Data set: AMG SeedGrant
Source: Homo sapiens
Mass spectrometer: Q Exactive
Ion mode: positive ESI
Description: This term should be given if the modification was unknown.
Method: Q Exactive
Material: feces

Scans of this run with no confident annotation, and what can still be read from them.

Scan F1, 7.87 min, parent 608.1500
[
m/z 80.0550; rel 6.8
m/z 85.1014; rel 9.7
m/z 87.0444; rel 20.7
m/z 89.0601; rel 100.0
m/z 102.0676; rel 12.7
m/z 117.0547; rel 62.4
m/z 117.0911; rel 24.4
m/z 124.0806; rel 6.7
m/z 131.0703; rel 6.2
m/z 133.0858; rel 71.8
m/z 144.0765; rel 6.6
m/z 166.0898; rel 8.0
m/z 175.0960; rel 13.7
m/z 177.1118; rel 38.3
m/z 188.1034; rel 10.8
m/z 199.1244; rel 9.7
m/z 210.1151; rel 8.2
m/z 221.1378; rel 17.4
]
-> Fragments with one fitting formula: 117.0547 C5H9O3+, 89.0601 C4H9O2+, 87.0444 C4H7O2+, 85.1014 C6H13+. Possible markers: 89.0601 (polyethylene glycol unit).

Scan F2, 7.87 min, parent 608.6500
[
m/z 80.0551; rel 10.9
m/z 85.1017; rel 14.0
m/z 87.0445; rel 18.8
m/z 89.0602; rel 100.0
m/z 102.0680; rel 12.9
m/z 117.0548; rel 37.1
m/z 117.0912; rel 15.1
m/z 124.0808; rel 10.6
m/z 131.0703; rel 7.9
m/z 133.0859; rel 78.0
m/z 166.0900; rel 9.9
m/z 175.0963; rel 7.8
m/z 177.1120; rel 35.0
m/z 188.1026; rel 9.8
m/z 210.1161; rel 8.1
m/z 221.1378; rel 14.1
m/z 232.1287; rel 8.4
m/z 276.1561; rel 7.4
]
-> Fragments with one fitting formula: 117.0548 C5H9O3+, 89.0602 C4H9O2+, 87.0445 C4H7O2+, 85.1017 C6H13+. Possible markers: 89.0602 (polyethylene glycol unit).

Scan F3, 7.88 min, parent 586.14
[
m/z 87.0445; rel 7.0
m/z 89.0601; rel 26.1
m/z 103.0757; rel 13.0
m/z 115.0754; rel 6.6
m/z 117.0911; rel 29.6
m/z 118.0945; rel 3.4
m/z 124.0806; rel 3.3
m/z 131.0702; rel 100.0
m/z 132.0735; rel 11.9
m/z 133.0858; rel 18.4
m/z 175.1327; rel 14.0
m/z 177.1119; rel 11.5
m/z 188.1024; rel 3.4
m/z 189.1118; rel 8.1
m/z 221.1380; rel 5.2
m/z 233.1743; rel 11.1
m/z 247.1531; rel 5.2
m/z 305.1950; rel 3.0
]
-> Fragments with one fitting formula: 89.0601 C4H9O2+, 87.0445 C4H7O2+. Possible markers: 89.0601 (polyethylene glycol unit).

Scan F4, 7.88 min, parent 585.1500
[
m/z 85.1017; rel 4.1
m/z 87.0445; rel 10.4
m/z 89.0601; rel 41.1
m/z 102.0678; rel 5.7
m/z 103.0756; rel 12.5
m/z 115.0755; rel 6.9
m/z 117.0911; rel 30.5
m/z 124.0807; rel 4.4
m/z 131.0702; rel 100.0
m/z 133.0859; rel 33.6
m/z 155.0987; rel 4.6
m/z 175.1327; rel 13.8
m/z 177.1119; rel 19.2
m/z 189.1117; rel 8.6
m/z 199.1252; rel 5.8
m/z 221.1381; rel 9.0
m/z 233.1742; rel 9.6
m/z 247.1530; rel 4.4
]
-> Fragments with one fitting formula: 89.0601 C4H9O2+, 87.0445 C4H7O2+. Possible markers: 89.0601 (polyethylene glycol unit).

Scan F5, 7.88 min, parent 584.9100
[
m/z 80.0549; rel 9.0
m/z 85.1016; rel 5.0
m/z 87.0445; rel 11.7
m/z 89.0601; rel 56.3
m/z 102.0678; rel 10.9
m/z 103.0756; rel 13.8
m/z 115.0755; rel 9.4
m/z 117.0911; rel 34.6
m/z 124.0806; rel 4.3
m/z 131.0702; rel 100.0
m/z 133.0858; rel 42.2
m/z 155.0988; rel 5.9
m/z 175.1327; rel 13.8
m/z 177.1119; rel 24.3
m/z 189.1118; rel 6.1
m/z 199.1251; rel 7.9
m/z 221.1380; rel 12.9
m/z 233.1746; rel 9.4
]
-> Fragments with one fitting formula: 89.0601 C4H9O2+, 87.0445 C4H7O2+, 85.1016 C6H13+. Possible markers: 89.0601 (polyethylene glycol unit).

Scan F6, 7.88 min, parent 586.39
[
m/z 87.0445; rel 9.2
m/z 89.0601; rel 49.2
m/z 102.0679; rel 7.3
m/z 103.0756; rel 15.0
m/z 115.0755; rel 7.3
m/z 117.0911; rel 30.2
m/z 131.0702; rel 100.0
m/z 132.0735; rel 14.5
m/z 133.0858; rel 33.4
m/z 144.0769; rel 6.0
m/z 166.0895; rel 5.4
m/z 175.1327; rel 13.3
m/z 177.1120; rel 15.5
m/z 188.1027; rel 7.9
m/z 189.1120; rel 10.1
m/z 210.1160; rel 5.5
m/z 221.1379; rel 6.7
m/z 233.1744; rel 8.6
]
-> Fragments with one fitting formula: 89.0601 C4H9O2+, 87.0445 C4H7O2+. Possible markers: 89.0601 (polyethylene glycol unit).

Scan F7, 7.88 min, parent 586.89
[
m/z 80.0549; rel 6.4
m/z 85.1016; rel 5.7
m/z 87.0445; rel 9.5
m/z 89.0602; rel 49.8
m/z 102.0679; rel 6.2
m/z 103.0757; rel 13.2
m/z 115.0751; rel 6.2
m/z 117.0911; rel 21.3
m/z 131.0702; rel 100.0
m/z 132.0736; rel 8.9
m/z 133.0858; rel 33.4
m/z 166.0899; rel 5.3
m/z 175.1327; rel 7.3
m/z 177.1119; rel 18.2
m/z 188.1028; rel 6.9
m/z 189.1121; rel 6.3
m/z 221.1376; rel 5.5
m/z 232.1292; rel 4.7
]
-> Fragments with one fitting formula: 89.0602 C4H9O2+, 87.0445 C4H7O2+, 85.1016 C6H13+. Possible markers: 89.0602 (polyethylene glycol unit).

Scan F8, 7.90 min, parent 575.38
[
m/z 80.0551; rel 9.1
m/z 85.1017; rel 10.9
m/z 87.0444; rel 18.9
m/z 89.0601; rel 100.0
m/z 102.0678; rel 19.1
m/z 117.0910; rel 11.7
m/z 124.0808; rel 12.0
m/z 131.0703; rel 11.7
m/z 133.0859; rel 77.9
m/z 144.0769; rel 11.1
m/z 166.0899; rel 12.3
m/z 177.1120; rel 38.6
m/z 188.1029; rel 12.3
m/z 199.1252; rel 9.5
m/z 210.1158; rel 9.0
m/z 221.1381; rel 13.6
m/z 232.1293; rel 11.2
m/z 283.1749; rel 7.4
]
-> Fragments with one fitting formula: 89.0601 C4H9O2+, 87.0444 C4H7O2+, 85.1017 C6H13+. Possible markers: 89.0601 (polyethylene glycol unit).

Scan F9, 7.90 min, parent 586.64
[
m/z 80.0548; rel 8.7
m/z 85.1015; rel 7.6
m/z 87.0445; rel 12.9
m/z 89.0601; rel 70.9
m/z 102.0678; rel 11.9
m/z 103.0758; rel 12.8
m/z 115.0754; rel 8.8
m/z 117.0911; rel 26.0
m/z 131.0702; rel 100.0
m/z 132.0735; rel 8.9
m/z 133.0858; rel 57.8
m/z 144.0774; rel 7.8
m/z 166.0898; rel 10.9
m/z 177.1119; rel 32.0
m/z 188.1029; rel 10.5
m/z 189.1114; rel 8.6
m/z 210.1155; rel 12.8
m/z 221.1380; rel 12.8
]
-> Fragments with one fitting formula: 89.0601 C4H9O2+, 87.0445 C4H7O2+, 85.1015 C6H13+. Possible markers: 89.0601 (polyethylene glycol unit).

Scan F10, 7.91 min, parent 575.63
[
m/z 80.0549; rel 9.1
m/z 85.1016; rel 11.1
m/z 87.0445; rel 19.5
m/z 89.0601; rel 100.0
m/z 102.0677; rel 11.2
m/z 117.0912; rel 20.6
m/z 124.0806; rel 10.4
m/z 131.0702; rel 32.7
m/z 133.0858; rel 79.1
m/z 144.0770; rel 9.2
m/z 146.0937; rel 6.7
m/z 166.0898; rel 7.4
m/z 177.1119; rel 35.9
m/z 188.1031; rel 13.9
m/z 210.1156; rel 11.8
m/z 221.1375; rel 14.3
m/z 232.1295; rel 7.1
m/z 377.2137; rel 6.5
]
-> Fragments with one fitting formula: 89.0601 C4H9O2+, 87.0445 C4H7O2+, 85.1016 C6H13+. Possible markers: 89.0601 (polyethylene glycol unit).

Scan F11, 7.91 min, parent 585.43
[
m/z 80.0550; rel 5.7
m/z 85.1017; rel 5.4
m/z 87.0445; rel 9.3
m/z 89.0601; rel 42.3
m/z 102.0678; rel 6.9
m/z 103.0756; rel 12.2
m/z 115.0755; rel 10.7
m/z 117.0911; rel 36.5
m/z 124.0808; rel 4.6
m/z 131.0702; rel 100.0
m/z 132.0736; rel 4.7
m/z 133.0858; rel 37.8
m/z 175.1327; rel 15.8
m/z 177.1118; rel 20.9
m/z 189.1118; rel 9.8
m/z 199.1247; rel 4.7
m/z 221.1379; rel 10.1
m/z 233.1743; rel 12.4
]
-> Fragments with one fitting formula: 89.0601 C4H9O2+, 87.0445 C4H7O2+, 85.1017 C6H13+. Possible markers: 89.0601 (polyethylene glycol unit).

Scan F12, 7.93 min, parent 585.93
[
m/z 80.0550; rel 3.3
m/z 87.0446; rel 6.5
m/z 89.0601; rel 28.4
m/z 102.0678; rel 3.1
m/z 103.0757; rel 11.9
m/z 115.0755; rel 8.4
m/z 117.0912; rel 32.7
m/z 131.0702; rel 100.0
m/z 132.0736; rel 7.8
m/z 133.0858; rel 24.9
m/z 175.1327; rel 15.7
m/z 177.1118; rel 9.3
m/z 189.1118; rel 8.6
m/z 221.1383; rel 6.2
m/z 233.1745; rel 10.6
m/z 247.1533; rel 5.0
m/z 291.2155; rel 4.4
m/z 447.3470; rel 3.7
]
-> Fragments with one fitting formula: 89.0601 C4H9O2+, 87.0446 C4H7O2+. Possible markers: 89.0601 (polyethylene glycol unit).

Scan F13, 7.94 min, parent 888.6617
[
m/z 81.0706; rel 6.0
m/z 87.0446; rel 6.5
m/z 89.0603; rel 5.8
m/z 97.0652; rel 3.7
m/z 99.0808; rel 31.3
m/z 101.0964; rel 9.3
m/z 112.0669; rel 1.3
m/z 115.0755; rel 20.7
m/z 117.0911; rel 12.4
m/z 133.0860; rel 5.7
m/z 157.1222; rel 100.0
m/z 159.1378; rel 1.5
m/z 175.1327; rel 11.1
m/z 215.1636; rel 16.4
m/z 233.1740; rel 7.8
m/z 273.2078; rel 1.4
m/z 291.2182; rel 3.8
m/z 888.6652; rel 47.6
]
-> Fragments with one fitting formula: 89.0603 C4H9O2+, 87.0446 C4H7O2+, 81.0706 C6H9+.

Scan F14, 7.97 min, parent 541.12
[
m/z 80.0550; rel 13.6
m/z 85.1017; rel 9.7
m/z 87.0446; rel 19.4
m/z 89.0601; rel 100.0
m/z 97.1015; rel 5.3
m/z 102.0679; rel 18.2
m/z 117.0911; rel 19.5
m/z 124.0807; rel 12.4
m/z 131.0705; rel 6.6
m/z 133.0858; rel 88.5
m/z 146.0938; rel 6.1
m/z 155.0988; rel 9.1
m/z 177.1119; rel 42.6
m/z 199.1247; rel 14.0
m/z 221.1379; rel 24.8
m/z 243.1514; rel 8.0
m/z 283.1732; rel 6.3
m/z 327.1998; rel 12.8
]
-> Fragments with one fitting formula: 97.1015 C7H13+, 89.0601 C4H9O2+, 87.0446 C4H7O2+, 85.1017 C6H13+. Possible markers: 89.0601 (polyethylene glycol unit).

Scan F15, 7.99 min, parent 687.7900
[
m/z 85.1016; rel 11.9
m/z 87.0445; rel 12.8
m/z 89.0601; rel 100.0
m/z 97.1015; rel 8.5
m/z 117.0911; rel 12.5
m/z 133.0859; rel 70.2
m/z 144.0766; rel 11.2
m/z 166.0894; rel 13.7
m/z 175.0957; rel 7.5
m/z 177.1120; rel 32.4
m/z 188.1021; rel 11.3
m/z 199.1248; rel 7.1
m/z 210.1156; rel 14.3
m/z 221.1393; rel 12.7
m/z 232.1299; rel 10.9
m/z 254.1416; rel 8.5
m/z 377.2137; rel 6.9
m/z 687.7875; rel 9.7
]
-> Fragments with one fitting formula: 97.1015 C7H13+, 89.0601 C4H9O2+, 87.0445 C4H7O2+, 85.1016 C6H13+. Possible markers: 89.0601 (polyethylene glycol unit).

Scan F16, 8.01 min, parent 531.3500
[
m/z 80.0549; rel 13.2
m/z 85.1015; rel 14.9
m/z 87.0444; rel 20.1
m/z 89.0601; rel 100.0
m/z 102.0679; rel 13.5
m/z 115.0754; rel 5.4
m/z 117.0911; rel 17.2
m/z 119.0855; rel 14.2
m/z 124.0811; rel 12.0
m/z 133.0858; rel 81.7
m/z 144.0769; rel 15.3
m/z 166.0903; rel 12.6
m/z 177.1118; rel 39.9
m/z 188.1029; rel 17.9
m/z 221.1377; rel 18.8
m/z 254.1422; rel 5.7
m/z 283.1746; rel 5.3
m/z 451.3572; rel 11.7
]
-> Fragments with one fitting formula: 119.0855 C9H11+, 89.0601 C4H9O2+, 87.0444 C4H7O2+, 85.1015 C6H13+. Possible markers: 89.0601 (polyethylene glycol unit).

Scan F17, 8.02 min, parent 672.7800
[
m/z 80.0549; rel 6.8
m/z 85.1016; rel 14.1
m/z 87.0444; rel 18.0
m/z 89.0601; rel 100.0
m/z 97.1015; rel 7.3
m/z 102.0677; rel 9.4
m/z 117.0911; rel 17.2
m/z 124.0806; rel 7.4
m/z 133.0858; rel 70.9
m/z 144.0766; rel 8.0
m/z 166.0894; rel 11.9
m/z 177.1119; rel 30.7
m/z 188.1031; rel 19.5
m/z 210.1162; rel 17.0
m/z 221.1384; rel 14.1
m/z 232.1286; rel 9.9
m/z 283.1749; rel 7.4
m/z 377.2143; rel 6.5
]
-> Fragments with one fitting formula: 97.1015 C7H13+, 89.0601 C4H9O2+, 87.0444 C4H7O2+, 85.1016 C6H13+. Possible markers: 89.0601 (polyethylene glycol unit).

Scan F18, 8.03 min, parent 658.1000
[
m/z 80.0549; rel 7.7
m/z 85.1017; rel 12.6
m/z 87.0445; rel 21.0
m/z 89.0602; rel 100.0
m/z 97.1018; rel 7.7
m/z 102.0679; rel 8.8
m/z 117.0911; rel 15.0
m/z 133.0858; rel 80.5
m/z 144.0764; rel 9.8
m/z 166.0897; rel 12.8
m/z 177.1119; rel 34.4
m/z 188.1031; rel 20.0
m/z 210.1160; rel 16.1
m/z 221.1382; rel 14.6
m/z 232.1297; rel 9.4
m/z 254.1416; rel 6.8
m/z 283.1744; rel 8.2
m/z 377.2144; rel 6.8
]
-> Fragments with one fitting formula: 97.1018 C7H13+, 89.0602 C4H9O2+, 87.0445 C4H7O2+, 85.1017 C6H13+. Possible markers: 89.0602 (polyethylene glycol unit).

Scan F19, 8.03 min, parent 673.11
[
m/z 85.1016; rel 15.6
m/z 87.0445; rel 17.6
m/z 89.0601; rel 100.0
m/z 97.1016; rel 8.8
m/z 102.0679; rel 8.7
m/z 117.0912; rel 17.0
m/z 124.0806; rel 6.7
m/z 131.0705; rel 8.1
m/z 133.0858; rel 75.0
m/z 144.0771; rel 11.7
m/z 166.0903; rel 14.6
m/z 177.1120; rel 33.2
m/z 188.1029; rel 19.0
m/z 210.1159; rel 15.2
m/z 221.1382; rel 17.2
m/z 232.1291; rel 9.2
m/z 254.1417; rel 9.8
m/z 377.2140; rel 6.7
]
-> Fragments with one fitting formula: 97.1016 C7H13+, 89.0601 C4H9O2+, 87.0445 C4H7O2+, 85.1016 C6H13+. Possible markers: 89.0601 (polyethylene glycol unit).

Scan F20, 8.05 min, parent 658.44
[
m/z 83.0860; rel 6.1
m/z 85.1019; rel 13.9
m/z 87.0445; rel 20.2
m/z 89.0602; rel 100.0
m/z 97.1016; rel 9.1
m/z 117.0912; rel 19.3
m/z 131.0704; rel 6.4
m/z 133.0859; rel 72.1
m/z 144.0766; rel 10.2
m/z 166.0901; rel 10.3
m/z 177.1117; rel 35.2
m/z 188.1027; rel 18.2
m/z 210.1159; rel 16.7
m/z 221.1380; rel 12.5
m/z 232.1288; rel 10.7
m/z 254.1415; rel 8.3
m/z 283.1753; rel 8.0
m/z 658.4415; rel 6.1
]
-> Fragments with one fitting formula: 97.1016 C7H13+, 89.0602 C4H9O2+, 87.0445 C4H7O2+, 85.1019 C6H13+, 83.0860 C6H11+. Possible markers: 89.0602 (polyethylene glycol unit).

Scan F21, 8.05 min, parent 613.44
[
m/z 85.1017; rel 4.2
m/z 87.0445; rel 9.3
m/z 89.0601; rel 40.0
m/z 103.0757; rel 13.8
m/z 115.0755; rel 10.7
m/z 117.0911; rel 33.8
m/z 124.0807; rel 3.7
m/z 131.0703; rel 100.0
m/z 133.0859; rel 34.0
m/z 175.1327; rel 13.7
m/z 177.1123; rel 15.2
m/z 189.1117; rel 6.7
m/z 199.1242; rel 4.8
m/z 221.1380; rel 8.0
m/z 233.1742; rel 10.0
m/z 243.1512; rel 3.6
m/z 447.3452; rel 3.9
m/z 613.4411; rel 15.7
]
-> Fragments with one fitting formula: 89.0601 C4H9O2+, 87.0445 C4H7O2+. Possible markers: 89.0601 (polyethylene glycol unit).

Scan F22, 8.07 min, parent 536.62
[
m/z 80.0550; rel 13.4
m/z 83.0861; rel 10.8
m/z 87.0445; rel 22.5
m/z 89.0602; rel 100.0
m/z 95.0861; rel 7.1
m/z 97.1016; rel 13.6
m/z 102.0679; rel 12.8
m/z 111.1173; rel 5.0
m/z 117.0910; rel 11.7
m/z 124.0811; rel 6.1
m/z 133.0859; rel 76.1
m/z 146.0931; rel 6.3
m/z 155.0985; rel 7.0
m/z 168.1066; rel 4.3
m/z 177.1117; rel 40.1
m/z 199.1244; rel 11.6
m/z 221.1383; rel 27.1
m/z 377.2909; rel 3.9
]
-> Fragments with one fitting formula: 111.1173 C8H15+, 97.1016 C7H13+, 95.0861 C7H11+, 89.0602 C4H9O2+, 87.0445 C4H7O2+, 83.0861 C6H11+. Possible markers: 89.0602 (polyethylene glycol unit).

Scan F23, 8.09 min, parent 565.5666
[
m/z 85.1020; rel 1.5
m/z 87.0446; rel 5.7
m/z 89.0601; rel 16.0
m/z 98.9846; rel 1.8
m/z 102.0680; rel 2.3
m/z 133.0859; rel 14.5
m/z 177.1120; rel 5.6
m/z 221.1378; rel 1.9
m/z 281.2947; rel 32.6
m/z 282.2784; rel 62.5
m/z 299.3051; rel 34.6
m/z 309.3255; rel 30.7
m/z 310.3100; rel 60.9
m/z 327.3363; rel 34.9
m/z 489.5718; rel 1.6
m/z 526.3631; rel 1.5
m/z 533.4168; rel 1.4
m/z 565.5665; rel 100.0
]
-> Fragments with one fitting formula: 89.0601 C4H9O2+, 87.0446 C4H7O2+. Possible markers: 89.0601 (polyethylene glycol unit).

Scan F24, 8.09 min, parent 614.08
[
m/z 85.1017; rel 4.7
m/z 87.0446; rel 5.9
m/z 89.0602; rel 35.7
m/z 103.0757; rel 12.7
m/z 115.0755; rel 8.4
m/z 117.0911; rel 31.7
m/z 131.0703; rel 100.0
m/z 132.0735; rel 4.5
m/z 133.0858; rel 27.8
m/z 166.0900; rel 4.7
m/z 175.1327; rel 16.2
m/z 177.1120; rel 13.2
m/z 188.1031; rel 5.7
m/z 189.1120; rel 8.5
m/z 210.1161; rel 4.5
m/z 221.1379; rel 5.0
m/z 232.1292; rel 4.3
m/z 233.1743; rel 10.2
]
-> Fragments with one fitting formula: 89.0602 C4H9O2+, 87.0446 C4H7O2+. Possible markers: 89.0602 (polyethylene glycol unit).

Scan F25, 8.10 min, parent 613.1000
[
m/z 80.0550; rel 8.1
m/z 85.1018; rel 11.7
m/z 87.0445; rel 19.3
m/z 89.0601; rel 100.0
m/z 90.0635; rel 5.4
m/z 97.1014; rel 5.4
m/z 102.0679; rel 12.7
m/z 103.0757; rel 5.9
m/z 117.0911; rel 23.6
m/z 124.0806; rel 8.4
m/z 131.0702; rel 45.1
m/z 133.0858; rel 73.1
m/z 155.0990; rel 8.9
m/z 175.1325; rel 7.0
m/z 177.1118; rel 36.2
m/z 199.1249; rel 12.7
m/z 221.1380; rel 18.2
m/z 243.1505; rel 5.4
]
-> Fragments with one fitting formula: 97.1014 C7H13+, 89.0601 C4H9O2+, 87.0445 C4H7O2+, 85.1018 C6H13+. Possible markers: 89.0601 (polyethylene glycol unit).
